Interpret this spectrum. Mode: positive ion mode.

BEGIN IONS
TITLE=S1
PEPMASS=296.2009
55.0183 4 C3H3O+
55.0547 3 C4H7+
67.0545 6 C5H7+
69.0701 13 C5H9+
71.0857 4 C5H11+
81.0700 6 C6H9+
93.0698 6 C7H9+
95.0854 5 C7H11+
107.0854 4 C8H11+
109.1010 4 C8H13+
111.0804 4 C7H11O+
228.1381 9 C15H18NO+
278.2193 19
296.2007 100 C20H26NO+ (precursor)
END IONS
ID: The ion is C20H26NO+. This ion alone may not settle the call. Confidence 0.94. RT 4.4 min.

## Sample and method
Source given for the study: environmental samples
MS platform: Q Exactive
Method: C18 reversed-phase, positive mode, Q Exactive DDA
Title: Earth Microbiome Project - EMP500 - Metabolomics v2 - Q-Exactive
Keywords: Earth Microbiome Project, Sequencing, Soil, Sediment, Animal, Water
